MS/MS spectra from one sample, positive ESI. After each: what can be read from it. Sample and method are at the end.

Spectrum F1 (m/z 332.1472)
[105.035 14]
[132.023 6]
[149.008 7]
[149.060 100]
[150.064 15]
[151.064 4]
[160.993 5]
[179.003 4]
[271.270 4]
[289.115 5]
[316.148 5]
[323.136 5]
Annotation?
Likely formula C18H18O5 ([M+NH4]+, ion C18H22NO5+). This scan alone may not settle the call. Elutes at 294 s.
Possible structures for C18H18O5 [M+NH4]+ (probability): Diethylene glycol dibenzoate, O=C(OCCOCCOC(=O)c1ccccc1)c1ccccc1 0.32; not listed 0.68
Annotated peaks: 149.060 C9H9O2+; 105.035 C7H5O+

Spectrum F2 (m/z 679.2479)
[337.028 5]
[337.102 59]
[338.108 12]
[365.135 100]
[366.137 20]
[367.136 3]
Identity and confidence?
Tentative formulas, best first: C29H43O18+ (97% of fragment height). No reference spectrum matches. Elutes at 294 s.

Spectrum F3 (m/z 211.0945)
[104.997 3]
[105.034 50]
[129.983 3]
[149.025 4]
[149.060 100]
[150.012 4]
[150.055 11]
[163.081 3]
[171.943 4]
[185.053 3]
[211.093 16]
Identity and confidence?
Likely 2-(2-Hydroxyethoxy)ethyl benzoate, O=C(OCCOCCO)c1ccccc1 (C11H14O4, [M+H]+). Class: Benzene and substituted derivatives. Elutes at 325 s.
Possible structures for C11H14O4 [M+H]+ (probability): 2-(2-Hydroxyethoxy)ethyl benzoate, O=C(OCCOCCO)c1ccccc1 0.74; not listed 0.26
Annotated peaks: 149.060 C9H9O2+ (*CCOC(=O)c1ccccc1); 149.025 C8H5O3+ (C3H10O lost); 105.034 C7H5O+ benzoyl

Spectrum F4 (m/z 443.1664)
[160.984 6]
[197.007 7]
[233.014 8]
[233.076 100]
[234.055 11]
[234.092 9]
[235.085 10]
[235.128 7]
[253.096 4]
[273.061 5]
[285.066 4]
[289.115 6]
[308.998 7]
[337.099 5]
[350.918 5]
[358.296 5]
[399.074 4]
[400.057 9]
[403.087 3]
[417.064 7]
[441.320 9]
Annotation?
Best ion formula, uncertain: C22H28NaO8+. This scan alone may not settle the call. Some main peaks are unassigned, so the spectrum may be mixed. Elutes at 302 s.

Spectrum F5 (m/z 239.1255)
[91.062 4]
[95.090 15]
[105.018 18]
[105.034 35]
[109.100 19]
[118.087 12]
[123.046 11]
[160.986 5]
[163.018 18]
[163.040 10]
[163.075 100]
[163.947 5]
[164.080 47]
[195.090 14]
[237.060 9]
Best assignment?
Likely formula C13H18O4 ([M+H]+, ion C13H19O4+). Class: Benzene and substituted derivatives. This scan alone may not settle the call. Elutes at 297 s.
Possible structures for C13H18O4 [M+H]+ (probability): 1-(2-hydroxypropoxy)propan-2-yl benzoate, CC(O)COCC(C)OC(=O)c1ccccc1 0.30; 3-(3-hydroxypropoxy)propyl benzoate, O=C(OCCCOCCCO)c1ccccc1 0.11; 2-(2-hydroxypropoxy)propyl benzoate, CC(O)COC(C)COC(=O)c1ccccc1 0.05; 1-(1-hydroxypropan-2-yloxy)propan-2-yl benzoate, CC(CO)OCC(C)OC(=O)c1ccccc1 0.05; 2-(1-hydroxypropan-2-yloxy)propyl benzoate, CC(CO)OC(C)COC(=O)c1ccccc1 0.03; not listed 0.46
Annotated peaks: 163.075 C10H11O2+ (C3H8O2 lost); 109.100 C8H13+; 105.034 C7H5O+; 105.018 C3H5O4+

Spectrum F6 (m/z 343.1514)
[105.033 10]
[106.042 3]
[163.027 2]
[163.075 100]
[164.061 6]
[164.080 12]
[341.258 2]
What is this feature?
Tentatively Di(propylene glycol) dibenzoate, CC(COCC(C)OC(=O)c1ccccc1)OC(=O)c1ccccc1 (C20H22O5, [M+H]+). Class: Benzene and substituted derivatives. Elutes at 297 s.
Possible structures for C20H22O5 [M+H]+ (probability): Di(propylene glycol) dibenzoate, CC(COCC(C)OC(=O)c1ccccc1)OC(=O)c1ccccc1 0.60; 2-(2-benzoyloxypropoxy)propyl benzoate, CC(COC(=O)c1ccccc1)OCC(C)OC(=O)c1ccccc1 0.11; 3-(3-benzoyloxypropoxy)propyl benzoate, O=C(OCCCOCCCOC(=O)c1ccccc1)c1ccccc1 0.10; 2-(1-benzoyloxypropan-2-yloxy)propyl benzoate, CC(COC(=O)c1ccccc1)OC(C)COC(=O)c1ccccc1 0.09; not listed 0.10
Annotated peaks: 163.075 C10H11O2+; 105.033 C7H5O+

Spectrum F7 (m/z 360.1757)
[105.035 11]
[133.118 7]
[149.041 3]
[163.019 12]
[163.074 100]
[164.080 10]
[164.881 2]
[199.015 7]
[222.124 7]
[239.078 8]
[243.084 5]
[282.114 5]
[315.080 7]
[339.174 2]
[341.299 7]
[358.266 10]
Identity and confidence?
[M+NH4]+ of C20H22O5; a weak lead is Di(propylene glycol) dibenzoate, CC(COCC(C)OC(=O)c1ccccc1)OC(=O)c1ccccc1 or something close to it. Class: Benzene and substituted derivatives. Elutes at 298 s.
Possible structures for C20H22O5 [M+NH4]+ (probability): Di(propylene glycol) dibenzoate, CC(COCC(C)OC(=O)c1ccccc1)OC(=O)c1ccccc1 0.46; 2-(2-benzoyloxypropoxy)propyl benzoate, CC(COC(=O)c1ccccc1)OCC(C)OC(=O)c1ccccc1 0.19; 2-(1-benzoyloxypropan-2-yloxy)propyl benzoate, CC(COC(=O)c1ccccc1)OC(C)COC(=O)c1ccccc1 0.09; 3-(3-benzoyloxypropoxy)propyl benzoate, O=C(OCCCOCCCOC(=O)c1ccccc1)c1ccccc1 0.06; not listed 0.20
Annotated peaks: 282.114 C17H16NO3+ (C3H10O2 lost); 163.074 C10H11O2+; 105.035 C7H5O+

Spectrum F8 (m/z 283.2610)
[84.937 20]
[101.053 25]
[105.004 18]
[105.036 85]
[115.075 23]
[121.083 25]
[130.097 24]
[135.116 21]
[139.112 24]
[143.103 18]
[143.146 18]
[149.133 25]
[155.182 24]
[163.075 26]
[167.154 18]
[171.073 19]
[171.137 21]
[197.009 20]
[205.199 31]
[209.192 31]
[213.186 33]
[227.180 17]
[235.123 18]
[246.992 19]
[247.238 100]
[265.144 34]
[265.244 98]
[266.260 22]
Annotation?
Composition C18H35O2+; not identified further. This scan alone may not settle the call. Some main peaks are unassigned, so the spectrum may be mixed. Elutes at 297 s.

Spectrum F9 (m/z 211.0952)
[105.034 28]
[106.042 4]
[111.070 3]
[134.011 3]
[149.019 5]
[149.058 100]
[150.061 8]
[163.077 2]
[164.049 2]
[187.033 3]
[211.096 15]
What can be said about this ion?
Composition C11H15O4+; not identified further. This scan alone may not settle the call. Some main peaks are unassigned, so the spectrum may be mixed. Elutes at 292 s.

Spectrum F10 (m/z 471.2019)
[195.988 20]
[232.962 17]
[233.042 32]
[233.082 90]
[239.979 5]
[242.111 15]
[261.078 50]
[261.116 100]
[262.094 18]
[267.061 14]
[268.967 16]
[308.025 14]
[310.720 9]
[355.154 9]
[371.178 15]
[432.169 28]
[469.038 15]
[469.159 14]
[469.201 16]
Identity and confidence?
Best ion formula, uncertain: C24H32NaO8+. This scan alone may not settle the call. Some main peaks are unassigned, so the spectrum may be mixed. Elutes at 305 s.

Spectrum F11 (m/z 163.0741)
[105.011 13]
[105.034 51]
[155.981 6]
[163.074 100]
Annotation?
Composition C10H11O2+; not identified further. This scan alone may not settle the call. Elutes at 291 s.
Possible structures (probability): Benzoylacetone, CC(=O)CC(=O)c1ccccc1 as [M+H]+ 0.21; Allyl benzoate, C=CCOC(=O)c1ccccc1 as [M+H]+ 0.09; 3-hydroxypropyl benzoate, O=C(OCCCO)c1ccccc1 as [M+H-H2O]+ 0.08; not listed 0.62
Annotated peaks: 163.074 C10H11O2+ precursor; 105.034 C7H5O+ (C3H6O lost)

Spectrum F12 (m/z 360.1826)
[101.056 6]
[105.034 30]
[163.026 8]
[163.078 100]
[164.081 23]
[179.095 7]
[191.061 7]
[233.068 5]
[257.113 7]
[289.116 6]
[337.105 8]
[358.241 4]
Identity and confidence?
Composition C20H26NO5+; not identified further. This scan alone may not settle the call. Some main peaks are unassigned, so the spectrum may be mixed. Elutes at 299 s.

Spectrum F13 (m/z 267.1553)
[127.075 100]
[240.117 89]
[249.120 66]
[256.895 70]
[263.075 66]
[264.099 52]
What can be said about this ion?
Best ion formula, uncertain: C15H23O4+. This scan alone may not settle the call. Elutes at 291 s.

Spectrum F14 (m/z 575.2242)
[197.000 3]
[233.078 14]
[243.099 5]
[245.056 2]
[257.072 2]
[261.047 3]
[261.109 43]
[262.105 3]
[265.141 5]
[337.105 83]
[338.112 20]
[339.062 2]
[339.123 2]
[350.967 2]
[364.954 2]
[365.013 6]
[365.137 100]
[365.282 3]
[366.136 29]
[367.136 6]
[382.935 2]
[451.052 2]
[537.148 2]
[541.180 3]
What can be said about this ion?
Likely formula C31H36O9 ([M+Na]+, ion C31H36NaO9+). Elutes at 295 s.
Annotated peaks: 261.109 C13H18NaO4+

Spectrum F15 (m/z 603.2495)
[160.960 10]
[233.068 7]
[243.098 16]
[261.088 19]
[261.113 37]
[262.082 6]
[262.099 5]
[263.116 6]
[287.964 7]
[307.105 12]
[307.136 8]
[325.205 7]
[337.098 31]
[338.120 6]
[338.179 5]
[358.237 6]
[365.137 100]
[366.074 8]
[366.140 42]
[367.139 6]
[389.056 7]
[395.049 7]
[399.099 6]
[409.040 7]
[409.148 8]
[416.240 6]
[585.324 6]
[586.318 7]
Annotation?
Tentative formulas, best first: C28H40N2NaO11+ (89% of fragment height). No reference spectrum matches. Elutes at 312 s.

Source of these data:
Mass spectrometer: maXis
Study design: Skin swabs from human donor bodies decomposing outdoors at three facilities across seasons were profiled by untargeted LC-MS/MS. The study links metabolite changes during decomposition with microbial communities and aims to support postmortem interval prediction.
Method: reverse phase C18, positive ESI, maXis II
Run type: blank
Project: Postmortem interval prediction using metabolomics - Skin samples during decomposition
